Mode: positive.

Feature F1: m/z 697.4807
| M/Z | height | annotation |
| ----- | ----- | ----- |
| 599.5032 | 100 | C39H67O4+ loss of H3PO4 |
| 600.5059 | 50 |  |
| 263.2353 | 20 | C18H31O+ |
| 123.0402 | 17 |  |
| 337.2747 | 13 |  |
| 197.0777 | 13 | C10H13O4+ |
| 209.0766 | 11 | C11H13O4+ |
| 601.5095 | 11 |  |
| 109.1002 | 11 | C8H13+ |
| 95.0841 | 11 | C7H11+ |
| 237.1070 | 10 | C13H17O4+ |
| 323.1456 | 10 |  |
| 267.1174 | 10 | C14H19O5+ |
| 137.0546 | 9 |  |
ID: Likely formula C39H69O8P ([M+H]+, ion C39H70O8P+). Retention time: 9.9 min.

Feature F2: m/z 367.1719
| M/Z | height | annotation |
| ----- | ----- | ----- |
| 237.1074 | 100 |  |
| 209.0768 | 75 |  |
| 123.0402 | 72 |  |
| 179.0658 | 52 | C8H12NaO3+ loss of C9H16O4 |
| 123.0786 | 41 |  |
| 121.0611 | 32 | C6H10NaO+ |
| 137.0961 | 31 | C9H13O+ |
| 193.0813 | 31 | C9H14NaO3+ loss of C8H14O4 |
| 367.1699 | 30 | C17H28NaO7+ precursor |
| 365.1897 | 23 |  |
| 111.0777 | 21 |  |
| 183.0610 | 20 | C7H12NaO4+ loss of C10H16O3 |
| 165.0517 | 19 |  |
| 177.0865 | 19 | C9H14NaO2+ loss of C8H14O5 |
ID: Ion formula probably C17H28NaO7+. The call may need more than this one scan. Retention time: 10.5 min.

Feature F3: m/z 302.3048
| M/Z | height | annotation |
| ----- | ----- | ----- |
| 302.3047 | 100 | C18H40NO2+ precursor |
| 284.2923 | 14 | C18H38NO+ loss of H2O |
| 106.0864 | 10 | C4H12NO2+ loss of C14H28 |
| 88.0759 | 8 | C4H10NO+ |
| 137.0595 | 3 |  |
| 109.0993 | 3 | C8H13+ loss of C10H27NO2 |
| 123.0784 | 3 |  |
| 258.2752 | 3 | C16H36NO+ loss of C2H4O |
| 101.0610 | 3 |  |
| 105.0676 | 3 |  |
| 139.0056 | 2 |  |
| 81.0697 | 2 | C6H9+ |
| 97.0674 | 2 |  |
| 157.0137 | 2 |  |
ID: Likely formula C18H39NO2 ([M+H]+, ion C18H40NO2+). Retention time: 6.5 min.

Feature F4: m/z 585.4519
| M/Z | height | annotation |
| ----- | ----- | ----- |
| 585.4520 | 100 | C37H61O5+ precursor |
| 137.0556 | 36 |  |
| 147.1158 | 33 | C11H15+ |
| 307.2252 | 32 | C19H31O3+ |
| 335.2562 | 31 | C21H35O3+ |
| 123.0396 | 30 |  |
| 267.1216 | 29 | C14H19O5+ |
| 109.0998 | 28 | C8H13+ |
| 181.0826 | 27 | C10H13O3+ |
| 145.1001 | 26 | C11H13+ |
| 209.0768 | 25 | C11H13O4+ |
| 237.1090 | 25 | C13H17O4+ |
| 323.1451 | 24 |  |
| 195.0985 | 23 | C11H15O3+ |
ID: Ion formula probably C37H61O5+. Retention time: 9.7 min.

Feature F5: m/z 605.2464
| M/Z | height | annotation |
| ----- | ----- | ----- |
| 261.0267 | 100 |  |
| 279.0376 | 90 |  |
| 321.0489 | 37 |  |
| 389.0387 | 30 | C15H14N2NaO7S+ |
| 201.0056 | 22 |  |
| 219.0149 | 19 |  |
| 489.2514 | 15 |  |
| 85.0261 | 13 |  |
| 335.0668 | 11 |  |
| 347.0255 | 10 | C13H12N2NaO6S+ |
| 467.0737 | 10 |  |
| 237.0305 | 9 |  |
| 262.0270 | 8 |  |
| 303.0395 | 8 |  |
ID: Ion formula probably C28H42N2NaO9S+. This ion alone may not settle the call. Retention time: 5.1 min.

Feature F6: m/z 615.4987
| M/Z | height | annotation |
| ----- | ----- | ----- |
| 615.4984 | 100 | C39H67O5+ precursor |
| 123.0403 | 41 |  |
| 209.0793 | 41 | C11H13O4+ |
| 337.2727 | 35 | C21H37O3+ |
| 311.1424 | 28 |  |
| 197.0763 | 27 |  |
| 335.2577 | 26 | C21H35O3+ |
| 137.0573 | 26 | C8H9O2+ |
| 613.5135 | 25 |  |
| 181.0813 | 23 |  |
| 253.1048 | 20 | C13H17O5+ |
| 597.4871 | 20 | C39H65O4+ loss of H2O |
| 123.1169 | 19 | C9H15+ |
| 329.1520 | 19 |  |
ID: Ion formula probably C39H67O5+. A better scan would help confirm this. Retention time: 10.3 min.

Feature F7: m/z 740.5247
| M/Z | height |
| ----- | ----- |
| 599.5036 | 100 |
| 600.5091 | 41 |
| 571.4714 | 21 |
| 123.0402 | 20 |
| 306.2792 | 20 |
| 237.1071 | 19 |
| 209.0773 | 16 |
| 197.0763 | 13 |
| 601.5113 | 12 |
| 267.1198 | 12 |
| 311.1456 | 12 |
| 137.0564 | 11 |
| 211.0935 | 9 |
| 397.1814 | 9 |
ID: Ion formula C41H75NO8P+; adduct and structure open. Retention time: 8.3 min.

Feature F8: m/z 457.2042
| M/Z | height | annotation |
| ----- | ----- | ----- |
| 123.0397 | 100 |  |
| 209.0763 | 51 |  |
| 137.0555 | 49 | C6H10NaO2+ |
| 197.0781 | 29 |  |
| 181.0810 | 28 | C8H14NaO3+ |
| 237.1087 | 28 |  |
| 295.1482 | 22 | C14H24NaO5+ loss of C6H10O5 |
| 165.0515 | 21 |  |
| 125.0184 | 19 | C4H6NaO3+ |
| 267.1180 | 19 |  |
| 223.0884 | 17 |  |
| 179.1020 | 17 | C9H16NaO2+ |
| 193.0844 | 16 | C11H13O3+ |
| 123.0783 | 16 |  |
ID: Ion formula probably C20H34NaO10+. A better scan would help confirm this. Retention time: 9.9 min.

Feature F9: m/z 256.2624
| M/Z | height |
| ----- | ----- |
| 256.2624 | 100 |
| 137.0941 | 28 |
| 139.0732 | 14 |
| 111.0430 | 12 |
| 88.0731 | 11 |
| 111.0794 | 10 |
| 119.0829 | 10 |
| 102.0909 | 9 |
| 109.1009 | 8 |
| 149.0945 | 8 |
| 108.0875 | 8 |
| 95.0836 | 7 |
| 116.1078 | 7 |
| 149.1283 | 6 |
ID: Ion formula C16H34NO+; adduct and structure open. A better scan would help confirm this. Retention time: 8.2 min.

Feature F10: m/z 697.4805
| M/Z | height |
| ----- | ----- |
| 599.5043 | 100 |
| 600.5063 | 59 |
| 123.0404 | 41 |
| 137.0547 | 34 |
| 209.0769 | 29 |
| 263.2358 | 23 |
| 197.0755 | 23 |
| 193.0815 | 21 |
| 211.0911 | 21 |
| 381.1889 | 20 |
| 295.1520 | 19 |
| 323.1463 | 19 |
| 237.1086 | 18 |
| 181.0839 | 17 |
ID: Ion formula probably C39H70O8P+. A better scan would help confirm this. Retention time: 10.6 min.

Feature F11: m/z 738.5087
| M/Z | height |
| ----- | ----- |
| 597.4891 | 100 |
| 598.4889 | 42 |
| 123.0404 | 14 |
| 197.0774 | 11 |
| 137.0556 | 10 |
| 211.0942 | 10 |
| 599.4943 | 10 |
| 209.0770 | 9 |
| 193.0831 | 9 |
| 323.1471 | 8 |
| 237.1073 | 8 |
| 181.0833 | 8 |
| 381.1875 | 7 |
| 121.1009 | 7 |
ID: Ion formula C41H73NO8P+; adduct and structure open. Retention time: 10.2 min.

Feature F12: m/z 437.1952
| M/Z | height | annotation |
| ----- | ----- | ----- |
| 437.1919 | 100 | C24H30NaO6+ precursor |
| 123.0381 | 10 |  |
| 179.0688 | 7 | C10H11O3+ |
| 193.0809 | 6 | C9H14NaO3+ |
| 177.0884 | 6 |  |
| 307.1523 | 5 | C17H23O5+ loss of C7H7NaO |
| 209.0768 | 5 |  |
| 109.0982 | 5 |  |
| 139.0070 | 4 |  |
| 267.1145 | 4 |  |
| 193.0389 | 4 |  |
ID: Ion formula probably C24H30NaO6+. A better scan would help confirm this. Retention time: 6.3 min.

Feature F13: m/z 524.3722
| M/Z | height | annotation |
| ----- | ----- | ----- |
| 184.0713 | 100 | C5H15NO4P+ |
| 209.0760 | 22 |  |
| 524.3689 | 22 | C26H55NO7P+ precursor |
| 193.0836 | 20 | C11H13O3+ |
| 104.1052 | 19 | C5H14NO+ |
| 251.1221 | 19 | C14H19O4+ |
| 223.0953 | 17 | C12H15O4+ |
| 235.1318 | 17 | C14H19O3+ |
| 267.1199 | 16 |  |
| 137.0568 | 15 | C8H9O2+ |
| 237.1085 | 14 | C13H17O4+ |
| 253.1050 | 13 |  |
| 185.0763 | 11 |  |
| 279.1175 | 11 |  |
ID: Ion formula probably C26H55NO7P+. A better scan would help confirm this. Retention time: 7.7 min.

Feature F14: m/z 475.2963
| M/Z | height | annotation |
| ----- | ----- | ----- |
| 251.0458 | 100 |  |
| 307.1083 | 93 | C16H20O4P+ loss of C12H24 |
| 363.1721 | 77 | C20H28O4P+ loss of C8H16 |
| 308.1117 | 25 |  |
| 364.1740 | 18 |  |
| 252.0506 | 13 |  |
| 123.0389 | 6 |  |
| 197.0767 | 5 |  |
| 419.2336 | 4 | C24H36O4P+ loss of C4H8 |
| 137.0580 | 3 |  |
| 209.0773 | 3 |  |
| 181.0802 | 3 |  |
| 179.0657 | 3 |  |
| 147.1125 | 3 |  |
ID: Likely formula C28H43O4P ([M+H]+, ion C28H44O4P+). Retention time: 8.3 min.
Structure candidates for C28H43O4P [M+H]+, most likely first: bis(2,4-ditert-butylphenyl) hydrogen phosphate, CC(C)(C)c1ccc(OP(=O)(O)Oc2ccc(C(C)(C)C)cc2C(C)(C)C)c(C(C)(C)C)c1 (0.30) | bis(2,6-ditert-butylphenyl) hydrogen phosphate, CC(C)(C)c1cccc(C(C)(C)C)c1OP(=O)(O)Oc1c(C(C)(C)C)cccc1C(C)(C)C (0.07) | CC(C)(C)CC(C)(C)c1ccc(OP(=O)(O)Oc2ccc(C(C)(C)CC(C)(C)C)cc2)cc1 (0.04) | bis(3,5-ditert-butylphenyl) hydrogen phosphate, CC(C)(C)c1cc(OP(=O)(O)Oc2cc(C(C)(C)C)cc(C(C)(C)C)c2)cc(C(C)(C)C)c1 (0.03) | not listed (0.56)

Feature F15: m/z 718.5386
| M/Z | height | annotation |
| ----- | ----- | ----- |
| 577.5202 | 100 | C34H74O4P+ loss of C5H3NO4 |
| 578.5251 | 45 |  |
| 123.0400 | 21 |  |
| 209.0760 | 18 |  |
| 137.0558 | 13 |  |
| 181.0844 | 10 | C10H13O3+ |
| 579.5233 | 9 |  |
| 267.1204 | 9 | C14H19O5+ |
| 265.2552 | 8 |  |
| 223.0932 | 8 | C12H15O4+ |
| 195.0983 | 8 | C11H15O3+ |
| 357.1522 | 8 |  |
| 385.1815 | 8 |  |
| 345.1488 | 8 |  |
ID: Likely formula C39H76NO8P ([M+H]+, ion C39H77NO8P+). Retention time: 9.4 min.

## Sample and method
Source given for the study: food metagenome
Instrument: maXis
Method: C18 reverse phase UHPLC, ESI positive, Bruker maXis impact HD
Material: not entered
Data set: GFOP - Food - Beverage - Data set 1
MassIVE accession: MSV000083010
